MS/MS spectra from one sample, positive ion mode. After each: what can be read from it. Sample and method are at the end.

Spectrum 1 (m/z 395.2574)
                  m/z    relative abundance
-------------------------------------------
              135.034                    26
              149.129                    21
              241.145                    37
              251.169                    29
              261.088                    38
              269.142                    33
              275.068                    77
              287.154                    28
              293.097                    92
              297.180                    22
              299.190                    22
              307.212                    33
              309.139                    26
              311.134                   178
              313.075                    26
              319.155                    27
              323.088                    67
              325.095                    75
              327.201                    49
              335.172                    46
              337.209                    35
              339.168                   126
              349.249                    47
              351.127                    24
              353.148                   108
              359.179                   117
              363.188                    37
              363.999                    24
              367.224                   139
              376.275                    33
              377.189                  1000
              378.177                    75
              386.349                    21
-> Tentative composition C26H35O3+. This ion alone may not settle the call. Much of the strong signal is not assigned to this ion. tR 3.8 min.

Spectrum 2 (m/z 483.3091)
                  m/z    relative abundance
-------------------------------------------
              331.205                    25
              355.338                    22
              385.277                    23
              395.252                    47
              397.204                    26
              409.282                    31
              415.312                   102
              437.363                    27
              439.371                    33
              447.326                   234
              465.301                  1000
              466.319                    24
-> Ion formula C30H43O5+; adduct and structure open. This scan alone may not settle the call. tR 3.8 min.

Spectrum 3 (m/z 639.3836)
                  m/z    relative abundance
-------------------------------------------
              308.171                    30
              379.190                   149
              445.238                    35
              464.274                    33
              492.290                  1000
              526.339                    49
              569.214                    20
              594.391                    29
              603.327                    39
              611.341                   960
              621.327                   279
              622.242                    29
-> Tentative composition C34H51N6O6+. This scan alone may not settle the call. Much of the strong signal is not assigned to this ion. tR 4.0 min.

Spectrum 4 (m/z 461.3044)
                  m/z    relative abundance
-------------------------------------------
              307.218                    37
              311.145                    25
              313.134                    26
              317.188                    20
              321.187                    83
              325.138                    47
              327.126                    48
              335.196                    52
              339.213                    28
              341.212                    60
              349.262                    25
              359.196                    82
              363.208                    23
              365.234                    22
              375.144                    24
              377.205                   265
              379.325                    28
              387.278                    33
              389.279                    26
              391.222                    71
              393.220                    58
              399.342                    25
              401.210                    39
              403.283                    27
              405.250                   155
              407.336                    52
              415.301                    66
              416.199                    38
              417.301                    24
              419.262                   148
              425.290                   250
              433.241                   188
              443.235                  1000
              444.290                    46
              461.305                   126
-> Tentative composition C31H41O3+. May be an in-source fragment. Much of the strong signal is not assigned to this ion. tR 4.1 min.

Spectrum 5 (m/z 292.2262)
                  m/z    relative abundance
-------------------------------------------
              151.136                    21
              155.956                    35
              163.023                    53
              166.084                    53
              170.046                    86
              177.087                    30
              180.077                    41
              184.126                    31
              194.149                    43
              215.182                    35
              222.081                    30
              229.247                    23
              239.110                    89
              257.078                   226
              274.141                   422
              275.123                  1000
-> Tentative composition C18H30NO2+. Much of the strong signal is not assigned to this ion. tR 4.1 min.

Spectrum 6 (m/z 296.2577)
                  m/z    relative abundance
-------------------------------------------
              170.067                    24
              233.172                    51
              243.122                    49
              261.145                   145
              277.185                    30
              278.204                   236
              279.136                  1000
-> Tentative composition C18H34NO2+. Much of the strong signal is not assigned to this ion. tR 4.1 min.

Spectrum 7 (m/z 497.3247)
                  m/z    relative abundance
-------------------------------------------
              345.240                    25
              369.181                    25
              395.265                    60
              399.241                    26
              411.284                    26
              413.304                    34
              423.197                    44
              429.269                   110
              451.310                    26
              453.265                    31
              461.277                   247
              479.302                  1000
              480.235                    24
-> Ion formula C31H45O5+; adduct and structure open. This scan alone may not settle the call. Much of the strong signal is not assigned to this ion. tR 4.2 min.

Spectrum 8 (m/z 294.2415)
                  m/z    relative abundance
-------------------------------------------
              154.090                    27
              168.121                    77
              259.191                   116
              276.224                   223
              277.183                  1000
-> Ion formula C18H32NO2+; adduct and structure open. This scan alone may not settle the call. Much of the strong signal is not assigned to this ion. tR 4.4 min.

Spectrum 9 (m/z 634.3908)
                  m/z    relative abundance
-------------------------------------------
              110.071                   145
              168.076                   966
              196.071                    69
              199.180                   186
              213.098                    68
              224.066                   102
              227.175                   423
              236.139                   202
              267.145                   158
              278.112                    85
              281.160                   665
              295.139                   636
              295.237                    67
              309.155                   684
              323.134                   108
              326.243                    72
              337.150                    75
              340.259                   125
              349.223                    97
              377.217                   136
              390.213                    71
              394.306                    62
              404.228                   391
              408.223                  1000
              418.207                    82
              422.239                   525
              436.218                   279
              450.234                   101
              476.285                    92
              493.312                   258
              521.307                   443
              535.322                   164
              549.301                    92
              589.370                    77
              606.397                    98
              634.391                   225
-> Likely formula C31H51N7O7 ([M+H]+, ion C31H52N7O7+). tR 4.6 min.

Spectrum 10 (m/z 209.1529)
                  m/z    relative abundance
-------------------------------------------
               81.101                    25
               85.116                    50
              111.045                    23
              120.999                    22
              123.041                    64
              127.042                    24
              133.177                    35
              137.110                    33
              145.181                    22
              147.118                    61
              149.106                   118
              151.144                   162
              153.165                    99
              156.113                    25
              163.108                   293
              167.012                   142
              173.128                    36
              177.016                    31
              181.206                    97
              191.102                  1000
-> Tentative composition C13H21O2+. This spectrum alone may not be enough to confirm it. Much of the strong signal is not assigned to this ion. tR 4.9 min.

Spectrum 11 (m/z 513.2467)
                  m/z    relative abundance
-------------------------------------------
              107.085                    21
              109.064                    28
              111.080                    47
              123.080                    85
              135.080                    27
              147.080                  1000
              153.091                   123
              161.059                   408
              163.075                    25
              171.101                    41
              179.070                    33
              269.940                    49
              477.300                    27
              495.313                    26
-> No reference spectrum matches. Ranked ion formulas (unconfirmed): C29H37O8+ (88% of fragment height). Low-mass fragments fit 123.080 C8H11O+. tR 5.0 min.

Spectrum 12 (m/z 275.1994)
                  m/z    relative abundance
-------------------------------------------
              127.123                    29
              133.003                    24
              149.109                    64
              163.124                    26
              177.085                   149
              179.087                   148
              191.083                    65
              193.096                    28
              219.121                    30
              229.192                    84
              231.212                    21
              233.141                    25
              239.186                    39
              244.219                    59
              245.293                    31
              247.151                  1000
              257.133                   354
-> Ion formula C18H27O2+; adduct and structure open. This scan alone may not settle the call. Much of the strong signal is not assigned to this ion. tR 5.0 min.

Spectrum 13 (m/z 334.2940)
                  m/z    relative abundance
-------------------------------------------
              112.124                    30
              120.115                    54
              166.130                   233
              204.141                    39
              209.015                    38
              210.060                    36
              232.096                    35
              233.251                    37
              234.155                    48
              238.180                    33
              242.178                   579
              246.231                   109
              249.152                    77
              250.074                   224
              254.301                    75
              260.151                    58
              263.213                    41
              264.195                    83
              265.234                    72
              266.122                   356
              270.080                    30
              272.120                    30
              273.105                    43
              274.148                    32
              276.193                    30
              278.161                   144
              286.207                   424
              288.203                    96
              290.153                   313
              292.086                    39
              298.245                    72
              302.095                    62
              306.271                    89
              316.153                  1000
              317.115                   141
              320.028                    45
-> Tentative composition C18H40NO4+. This scan alone may not settle the call. Much of the strong signal is not assigned to this ion. tR 5.0 min.

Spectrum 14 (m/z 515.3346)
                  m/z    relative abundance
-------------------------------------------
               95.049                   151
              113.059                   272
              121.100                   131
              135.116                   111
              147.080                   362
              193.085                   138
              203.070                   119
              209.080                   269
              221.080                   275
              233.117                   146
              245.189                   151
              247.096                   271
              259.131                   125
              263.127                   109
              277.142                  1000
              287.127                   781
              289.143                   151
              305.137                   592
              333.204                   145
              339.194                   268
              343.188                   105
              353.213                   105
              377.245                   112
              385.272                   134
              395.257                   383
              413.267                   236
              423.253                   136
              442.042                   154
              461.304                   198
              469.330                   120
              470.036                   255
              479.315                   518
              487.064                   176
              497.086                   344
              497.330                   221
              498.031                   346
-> Fragment formulas: 479.315 C31H43O4+, 395.257 C26H35O3+, 305.137 C17H21O5+, 287.127 C17H19O4+, 277.142 C16H21O4+, 147.080 C10H11O+. Likely formula C31H46O6 ([M+H]+, ion C31H47O6+). tR 5.1 min.

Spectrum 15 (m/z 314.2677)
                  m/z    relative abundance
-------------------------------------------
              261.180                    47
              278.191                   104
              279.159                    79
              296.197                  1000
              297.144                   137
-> Ion formula C18H36NO3+; adduct and structure open. Much of the strong signal is not assigned to this ion. tR 5.1 min.

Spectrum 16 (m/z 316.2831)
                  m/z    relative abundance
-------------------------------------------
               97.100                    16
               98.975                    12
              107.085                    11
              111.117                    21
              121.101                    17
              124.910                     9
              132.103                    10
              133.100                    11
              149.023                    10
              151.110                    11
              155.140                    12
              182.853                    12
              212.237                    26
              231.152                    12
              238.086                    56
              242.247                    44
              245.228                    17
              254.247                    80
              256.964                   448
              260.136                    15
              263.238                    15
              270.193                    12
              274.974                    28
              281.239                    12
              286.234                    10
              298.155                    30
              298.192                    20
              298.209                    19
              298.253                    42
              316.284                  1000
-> Tentative composition C18H38NO3+. tR 5.2 min.

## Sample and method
Source given for the study: soil microbial community
MS platform: LTQ Orbitrap Velos Pro
Method: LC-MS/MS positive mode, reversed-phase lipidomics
Material: arid grassland soil
Treatment: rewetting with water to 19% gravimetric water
Time: 20 min after wet-up
Title: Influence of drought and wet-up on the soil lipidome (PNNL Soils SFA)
